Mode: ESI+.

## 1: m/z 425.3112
strong (>30%): 117.0920 [C6H13O2+] 175.1331 [C9H19O3+] 425.3102 [precursor]
medium (5-30%): 99.0792 [C6H11O+] 147.1132 159.0564 176.1197 176.1409 233.0791 233.1740 [C12H25O4+] 235.1122 236.1611 300.1561 334.9056 367.2841 379.6705 383.1775 423.2405
What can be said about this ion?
Likely PPG (7), CC(O)COC(C)COC(C)COC(C)COC(C)COC(C)COC(C)CO (C21H44O8, [M+H]+). Observed at 4.3 min.
Chance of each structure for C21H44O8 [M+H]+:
0.83 PPG (7), CC(O)COC(C)COC(C)COC(C)COC(C)COC(C)COC(C)CO
0.17 other

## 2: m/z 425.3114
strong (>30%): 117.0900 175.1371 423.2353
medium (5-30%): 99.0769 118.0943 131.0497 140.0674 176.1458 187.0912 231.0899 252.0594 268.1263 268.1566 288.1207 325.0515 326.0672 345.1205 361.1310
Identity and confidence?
Ion formula probably C21H45O8+. Much of the strong signal is not assigned to this ion. Observed at 4.2 min.

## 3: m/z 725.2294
strong (>30%): 419.1324 [C21H23O9+]
medium (5-30%): 361.0913 [C18H17O8+] 389.0869 [C19H17O9+] 420.1342 421.1398 725.2278 [precursor]
weak (<5%): 346.0652 346.1013 347.0834 349.2407 359.0352 367.2462 [C21H35O5+] 371.0739 386.0943 390.0878 404.1070 405.1149 662.6288
What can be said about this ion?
Tentatively Natsudaidain 3-(4-O-3-hydroxy-3-methylglutaroylglucoside), COc1ccc(-c2oc3c(OC)c(OC)c(OC)c(OC)c3c(=O)c2OC2OC(CO)C(OC(=O)CC(C)(O)CC(=O)O)C(O)C2O)cc1OC or a related isomer (C33H40O18, [M+H]+). Class: Flavonoids. Observed at 4.1 min.
Chance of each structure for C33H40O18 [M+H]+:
0.43 Natsudaidain 3-(4-O-3-hydroxy-3-methylglutaroylglucoside), COc1ccc(-c2oc3c(OC)c(OC)c(OC)c(OC)c3c(=O)c2OC2OC(CO)C(OC(=O)CC(C)(O)CC(=O)O)C(O)C2O)cc1OC
0.36 COc1ccc(-c2oc3c(OC)c(OC)c(OC)c(OC)c3c(=O)c2OC2OC(COC(=O)CC(C)(O)CC(=O)O)C(O)C(O)C2O)cc1OC
0.21 other

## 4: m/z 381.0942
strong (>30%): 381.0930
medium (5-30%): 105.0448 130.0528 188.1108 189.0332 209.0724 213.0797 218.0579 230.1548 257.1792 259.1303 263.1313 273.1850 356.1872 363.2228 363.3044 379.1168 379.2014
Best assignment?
Ion formula probably C19H18NaO7+. A better scan would help confirm this. Observed at 4.0 min.

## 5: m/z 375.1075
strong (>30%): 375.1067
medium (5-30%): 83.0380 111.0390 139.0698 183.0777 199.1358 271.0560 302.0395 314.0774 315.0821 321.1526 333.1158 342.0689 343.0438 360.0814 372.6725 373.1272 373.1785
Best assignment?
Ion formula probably C19H19O8+. Observed at 4.4 min.

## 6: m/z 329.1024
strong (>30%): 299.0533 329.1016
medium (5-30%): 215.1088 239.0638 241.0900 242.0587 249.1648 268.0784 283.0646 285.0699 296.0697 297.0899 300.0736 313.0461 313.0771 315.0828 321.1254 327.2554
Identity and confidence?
C18H17O6+; most likely C18H16O6 as [M+H]+. No structure assigned. Observed at 4.1 min.

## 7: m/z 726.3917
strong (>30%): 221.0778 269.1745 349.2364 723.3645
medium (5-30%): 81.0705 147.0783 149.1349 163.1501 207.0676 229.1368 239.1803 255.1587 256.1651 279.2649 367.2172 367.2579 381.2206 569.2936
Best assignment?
By mass alone: 81.0705 C6H9+. Observed at 4.3 min.

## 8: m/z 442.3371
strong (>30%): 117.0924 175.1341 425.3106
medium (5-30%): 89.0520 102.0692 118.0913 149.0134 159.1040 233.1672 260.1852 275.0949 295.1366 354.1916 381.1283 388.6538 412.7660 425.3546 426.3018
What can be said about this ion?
Composition C21H48NO8+; not identified further. A better scan would help confirm this. Observed at 4.2 min.

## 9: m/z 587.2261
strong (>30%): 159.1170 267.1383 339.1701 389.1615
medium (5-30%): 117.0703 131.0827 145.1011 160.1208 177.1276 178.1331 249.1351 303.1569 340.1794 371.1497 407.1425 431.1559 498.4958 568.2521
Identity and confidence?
By mass alone: 159.1170 C12H15+, 145.1011 C11H13+, 117.0703 C9H9+. Observed at 4.1 min.

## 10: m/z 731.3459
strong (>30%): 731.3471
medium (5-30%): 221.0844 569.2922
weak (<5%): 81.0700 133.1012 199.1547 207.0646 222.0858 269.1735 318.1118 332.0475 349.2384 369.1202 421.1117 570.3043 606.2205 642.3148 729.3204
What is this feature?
Precursor loses C6H10O5 to 569.2922. By mass alone: 133.1012 C10H13+, 81.0700 C6H9+. Observed at 4.3 min.

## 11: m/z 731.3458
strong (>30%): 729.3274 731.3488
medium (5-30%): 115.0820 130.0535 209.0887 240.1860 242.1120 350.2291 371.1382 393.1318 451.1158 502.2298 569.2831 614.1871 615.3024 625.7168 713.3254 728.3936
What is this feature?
Ion formula probably C37H47N8O8+. This ion alone may not settle the call. Observed at 4.0 min.

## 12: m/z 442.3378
strong (>30%): 117.0913 [C6H13O2+] 175.1330 [C9H19O3+] 425.3085 [C21H45O8+] 426.3133
medium (5-30%): 109.1022 [C8H13+] 118.0888 135.1024 [C6H15O3+] 192.9498 197.0946 231.0742 233.1707 273.1220 291.1078 371.0716 427.3174 442.3434
weak (<5%): 175.1612 177.0303
Annotation?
Tentatively PPG (7), CC(O)COC(C)COC(C)COC(C)COC(C)COC(C)COC(C)CO or a related isomer (C21H44O8, [M+NH4]+). Class: Organooxygen compounds. Observed at 4.2 min.
Chance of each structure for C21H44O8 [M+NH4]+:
0.22 PPG (7), CC(O)COC(C)COC(C)COC(C)COC(C)COC(C)COC(C)CO
0.10 OCCCOCCCOCCCOCCCOCCCOCCCOCCCO
0.05 CC(O)COCC(C)OCC(C)OCC(C)OCC(C)OCC(C)OCC(C)O
0.63 other

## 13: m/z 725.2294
strong (>30%): 419.1363 [C14H27O14+]
medium (5-30%): 361.0900 [C18H17O8+] 389.0879 404.1104 420.1380 421.1465 [C21H25O9+] 725.2278 [precursor]
weak (<5%): 121.1015 269.1667 343.0889 346.0774 371.0735 371.1591 390.1040 405.1105 419.0678 420.0805 723.3917
Best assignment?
Tentatively Natsudaidain 3-(4-O-3-hydroxy-3-methylglutaroylglucoside), COc1ccc(-c2oc3c(OC)c(OC)c(OC)c(OC)c3c(=O)c2OC2OC(CO)C(OC(=O)CC(C)(O)CC(=O)O)C(O)C2O)cc1OC or a related isomer (C33H40O18, [M+H]+). Observed at 4.1 min.
Chance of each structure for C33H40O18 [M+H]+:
0.43 Natsudaidain 3-(4-O-3-hydroxy-3-methylglutaroylglucoside), COc1ccc(-c2oc3c(OC)c(OC)c(OC)c(OC)c3c(=O)c2OC2OC(CO)C(OC(=O)CC(C)(O)CC(=O)O)C(O)C2O)cc1OC
0.36 COc1ccc(-c2oc3c(OC)c(OC)c(OC)c(OC)c3c(=O)c2OC2OC(COC(=O)CC(C)(O)CC(=O)O)C(O)C(O)C2O)cc1OC
0.21 other

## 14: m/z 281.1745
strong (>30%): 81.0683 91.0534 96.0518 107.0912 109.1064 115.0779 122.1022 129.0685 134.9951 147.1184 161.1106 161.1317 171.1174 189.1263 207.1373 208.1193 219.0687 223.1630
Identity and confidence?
Formula candidates: C16H25O4+ (score 0.21, explains 40%). Observed at 4.4 min.

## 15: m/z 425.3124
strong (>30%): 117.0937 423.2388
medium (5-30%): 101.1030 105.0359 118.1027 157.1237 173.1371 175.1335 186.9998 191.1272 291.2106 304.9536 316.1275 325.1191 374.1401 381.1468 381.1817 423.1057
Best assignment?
Ion formula probably C21H45O8+. A better scan would help confirm this. Much of the strong signal is not assigned to this ion. Observed at 4.3 min.

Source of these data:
Species: Citrus sinensis
MS platform: maXis 4G
Study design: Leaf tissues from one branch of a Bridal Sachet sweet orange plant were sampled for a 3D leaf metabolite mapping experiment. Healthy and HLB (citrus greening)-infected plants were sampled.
Material: leaf
Extract: ethanol (100%)
Project: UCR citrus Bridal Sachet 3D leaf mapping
